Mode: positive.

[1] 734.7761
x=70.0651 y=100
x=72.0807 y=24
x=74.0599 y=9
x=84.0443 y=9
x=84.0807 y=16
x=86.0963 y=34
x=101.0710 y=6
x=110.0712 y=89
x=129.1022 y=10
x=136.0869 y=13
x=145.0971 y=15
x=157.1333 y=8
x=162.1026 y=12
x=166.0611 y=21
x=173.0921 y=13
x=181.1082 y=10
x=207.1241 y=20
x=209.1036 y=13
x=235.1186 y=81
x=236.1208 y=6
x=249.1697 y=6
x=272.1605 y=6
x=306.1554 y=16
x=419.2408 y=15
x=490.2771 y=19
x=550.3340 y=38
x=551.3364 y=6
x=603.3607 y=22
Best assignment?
By mass alone: 173.0921 C7H13N2O3+, 162.1026 C9H12N3+, 157.1333 C8H17N2O+, 145.0971 C6H13N2O2+, 136.0869 C7H10N3+, 129.1022 C6H13N2O+, 110.0712 C5H8N3+, 101.0710 C4H9N2O+, 86.0963 C5H12N+, 84.0807 C5H10N+, 84.0443 C4H6NO+, 74.0599 C3H8NO+, 72.0807 C4H10N+, 70.0651 C4H8N+. Often a marker: 110.0712 (histidine immonium), 86.0963 (leucine or isoleucine immonium), 84.0807 (lysine or pipecolate immonium); isomers are possible. No formula scored well. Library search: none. RT 4.2 min.

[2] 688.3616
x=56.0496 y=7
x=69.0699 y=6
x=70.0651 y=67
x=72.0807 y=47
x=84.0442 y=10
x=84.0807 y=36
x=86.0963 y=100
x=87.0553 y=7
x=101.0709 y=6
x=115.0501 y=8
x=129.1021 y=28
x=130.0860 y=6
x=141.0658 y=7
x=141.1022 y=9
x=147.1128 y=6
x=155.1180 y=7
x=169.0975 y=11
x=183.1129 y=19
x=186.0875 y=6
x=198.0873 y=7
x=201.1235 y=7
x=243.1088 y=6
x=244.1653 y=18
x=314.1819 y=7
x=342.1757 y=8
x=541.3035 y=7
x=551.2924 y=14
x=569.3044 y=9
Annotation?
By mass alone: 169.0975 C8H13N2O2+, 155.1180 C8H15N2O+, 147.1128 C6H15N2O2+, 141.1022 C7H13N2O+, 141.0658 C6H9N2O2+, 130.0860 C6H12NO2+, 129.1021 C6H13N2O+, 115.0501 C4H7N2O2+, 101.0709 C4H9N2O+, 87.0553 C3H7N2O+, 86.0963 C5H12N+, 84.0807 C5H10N+, 84.0442 C4H6NO+, 72.0807 C4H10N+, 70.0651 C4H8N+, 69.0699 C5H9+, 56.0496 C3H6N+. Often a marker: 86.0963 (leucine or isoleucine immonium), 84.0807 (lysine or pipecolate immonium), 70.0651 (proline immonium); isomers are possible. No formula scored well. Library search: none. RT 3.6 min.

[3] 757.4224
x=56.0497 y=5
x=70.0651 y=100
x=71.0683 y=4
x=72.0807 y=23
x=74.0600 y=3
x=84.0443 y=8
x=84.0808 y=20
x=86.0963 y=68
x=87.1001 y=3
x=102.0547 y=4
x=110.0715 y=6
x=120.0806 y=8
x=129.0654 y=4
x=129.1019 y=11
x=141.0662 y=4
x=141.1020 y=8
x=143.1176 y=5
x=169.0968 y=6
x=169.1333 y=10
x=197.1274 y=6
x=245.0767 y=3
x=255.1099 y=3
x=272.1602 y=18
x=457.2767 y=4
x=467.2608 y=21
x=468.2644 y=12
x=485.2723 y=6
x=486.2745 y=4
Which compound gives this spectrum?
By mass alone: 169.1333 C9H17N2O+, 169.0968 C8H13N2O2+, 143.1176 C7H15N2O+, 141.1020 C7H13N2O+, 129.1019 C6H13N2O+, 120.0806 C8H10N+, 110.0715 C5H8N3+, 86.0963 C5H12N+, 84.0808 C5H10N+, 84.0443 C4H6NO+, 72.0807 C4H10N+, 70.0651 C4H8N+, 56.0497 C3H6N+. Often a marker: 86.0963 (leucine or isoleucine immonium), 84.0808 (lysine or pipecolate immonium), 70.0651 (proline immonium); isomers are possible. Tentative formulas, best first: C36H61N4O13+ (score 0.12, explains 89%). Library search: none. RT 4.0 min.

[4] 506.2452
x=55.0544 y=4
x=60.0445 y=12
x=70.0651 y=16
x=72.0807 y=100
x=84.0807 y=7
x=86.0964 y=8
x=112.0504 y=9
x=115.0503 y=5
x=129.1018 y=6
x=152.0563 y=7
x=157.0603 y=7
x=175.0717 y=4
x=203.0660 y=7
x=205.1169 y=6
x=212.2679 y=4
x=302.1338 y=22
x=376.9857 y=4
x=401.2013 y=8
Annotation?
Likely formula C20H35N5O10 ([M+H]+, ion C20H36N5O10+). RT 2.9 min.
Assigned peaks: 55.0544 C4H7+; 60.0445 C2H6NO+; 70.0651 C4H8N+; 72.0807 C4H10N+; 84.0807 C5H10N+; 86.0964 C5H12N+; 112.0504 C4H6N3O+; 115.0503 C4H7N2O2+; 129.1018 C6H13N2O+; 152.0563 C5H6N5O+; 157.0603 C6H9N2O3+; 203.0660 C7H11N2O5+; 302.1338 C12H20N3O6+; 401.2013 C17H29N4O7+
Ranked candidates for C20H35N5O10 [M+H]+: CC(C)C(NC(=O)C(CO)NC(=O)C(N)CC(=O)O)C(=O)NC(C(=O)NC(CO)C(=O)O)C(C)C (in silico) (0.13); something else (0.87)

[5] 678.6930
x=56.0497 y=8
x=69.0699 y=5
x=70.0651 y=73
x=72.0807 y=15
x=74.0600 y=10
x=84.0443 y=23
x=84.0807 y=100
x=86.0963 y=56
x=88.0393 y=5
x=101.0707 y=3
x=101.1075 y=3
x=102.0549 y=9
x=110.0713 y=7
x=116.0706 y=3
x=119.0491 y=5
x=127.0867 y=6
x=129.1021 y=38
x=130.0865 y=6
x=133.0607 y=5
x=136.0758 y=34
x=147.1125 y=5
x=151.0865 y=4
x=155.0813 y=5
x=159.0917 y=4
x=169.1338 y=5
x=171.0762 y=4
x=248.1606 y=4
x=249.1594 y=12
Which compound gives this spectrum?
By mass alone: 169.1338 C9H17N2O+, 136.0758 C8H10NO+, 130.0865 C6H12NO2+, 129.1021 C6H13N2O+, 127.0867 C6H11N2O+, 110.0713 C5H8N3+, 102.0549 C4H8NO2+, 86.0963 C5H12N+, 84.0807 C5H10N+, 84.0443 C4H6NO+, 74.0600 C3H8NO+, 72.0807 C4H10N+, 70.0651 C4H8N+, 69.0699 C5H9+, 56.0497 C3H6N+. Often a marker: 136.0758 (tyrosine immonium), 86.0963 (leucine or isoleucine immonium), 84.0807 (lysine or pipecolate immonium); isomers are possible. No formula scored well. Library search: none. RT 3.8 min.

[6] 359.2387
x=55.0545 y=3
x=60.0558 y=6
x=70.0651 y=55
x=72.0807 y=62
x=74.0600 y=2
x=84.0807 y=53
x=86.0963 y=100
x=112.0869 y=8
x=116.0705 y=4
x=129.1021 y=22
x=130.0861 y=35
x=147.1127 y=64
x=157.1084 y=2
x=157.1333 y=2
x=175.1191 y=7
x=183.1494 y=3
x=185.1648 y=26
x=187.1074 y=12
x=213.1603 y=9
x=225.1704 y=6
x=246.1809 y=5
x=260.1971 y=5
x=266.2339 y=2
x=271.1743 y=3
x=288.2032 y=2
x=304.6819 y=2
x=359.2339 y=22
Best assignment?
[M+H]+ of C15H30N6O4; a weak lead is alanylleucylarginine, CC(C)CC(NC(=O)C(C)N)C(=O)NC(CCCN=C(N)N)C(=O)O or something close to it. Likely class: Polypeptides. RT 1.1 min.
Assigned peaks: 70.0651 C4H8N+; 72.0807 C4H10N+; 84.0807 C5H10N+; 86.0963 C5H12N+; 112.0869 C5H10N3+; 129.1021 C6H13N2O+; 130.0861 C6H12NO2+; 147.1127 C6H15N2O2+; 175.1191 C6H15N4O2+; 185.1648 C10H21N2O+; 187.1074 C8H15N2O3+; 213.1603 C11H21N2O2+; 225.1704 C11H21N4O+; 246.1809 C11H24N3O3+; 260.1971 C12H26N3O3+ (loss of C3H5N3O)
Ranked candidates for C15H30N6O4 [M+H]+: leucylalanylarginine, CC(C)CC(N)C(=O)NC(C)C(=O)NC(CCCN=C(N)N)C(=O)O (0.06); alanylleucylarginine, CC(C)CC(NC(=O)C(C)N)C(=O)NC(CCCN=C(N)N)C(=O)O (0.05); something else (0.89)

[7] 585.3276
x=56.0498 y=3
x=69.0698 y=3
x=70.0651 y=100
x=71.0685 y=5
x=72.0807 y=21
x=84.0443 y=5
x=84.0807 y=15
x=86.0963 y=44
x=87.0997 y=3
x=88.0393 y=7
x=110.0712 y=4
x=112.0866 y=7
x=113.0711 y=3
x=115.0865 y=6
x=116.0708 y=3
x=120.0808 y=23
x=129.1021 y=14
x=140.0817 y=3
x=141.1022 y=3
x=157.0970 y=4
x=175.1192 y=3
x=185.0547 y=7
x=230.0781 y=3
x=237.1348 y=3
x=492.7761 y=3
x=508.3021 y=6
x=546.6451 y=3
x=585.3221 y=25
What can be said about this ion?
By mass alone: 129.1021 C6H13N2O+, 120.0808 C8H10N+, 115.0865 C5H11N2O+, 112.0866 C5H10N3+, 88.0393 C3H6NO2+, 86.0963 C5H12N+, 84.0807 C5H10N+, 84.0443 C4H6NO+, 72.0807 C4H10N+, 70.0651 C4H8N+. Often a marker: 120.0808 (phenylalanine immonium), 86.0963 (leucine or isoleucine immonium), 70.0651 (proline immonium); isomers are possible. Tentative formulas, best first: C31H45N4O7+ (score 0.42, explains 90%). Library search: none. RT 4.0 min.

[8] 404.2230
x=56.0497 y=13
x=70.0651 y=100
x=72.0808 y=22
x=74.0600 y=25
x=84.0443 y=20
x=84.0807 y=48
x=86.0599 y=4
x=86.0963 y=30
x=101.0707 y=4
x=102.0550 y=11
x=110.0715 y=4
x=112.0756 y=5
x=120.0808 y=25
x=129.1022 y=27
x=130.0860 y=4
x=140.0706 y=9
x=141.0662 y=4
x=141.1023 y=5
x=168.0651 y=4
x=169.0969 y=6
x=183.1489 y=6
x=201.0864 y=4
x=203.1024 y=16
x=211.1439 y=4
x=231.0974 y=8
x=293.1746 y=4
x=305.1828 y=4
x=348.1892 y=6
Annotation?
By mass alone: 169.0969 C8H13N2O2+, 140.0706 C7H10NO2+, 129.1022 C6H13N2O+, 120.0808 C8H10N+, 102.0550 C4H8NO2+, 86.0963 C5H12N+, 84.0807 C5H10N+, 84.0443 C4H6NO+, 74.0600 C3H8NO+, 72.0808 C4H10N+, 70.0651 C4H8N+, 56.0497 C3H6N+. Often a marker: 120.0808 (phenylalanine immonium), 86.0963 (leucine or isoleucine immonium), 84.0807 (lysine or pipecolate immonium); isomers are possible. No formula scored well. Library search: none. RT 3.2 min.

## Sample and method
Organism or sample type: Mus musculus
Acquired on: Q Exactive
This injection: material: jejunum; genotype: Baat knockout; extract: 70% methanol
Project: BAAT knockout mouse metabolome
Tags: Mouse, bile acid, BAAT
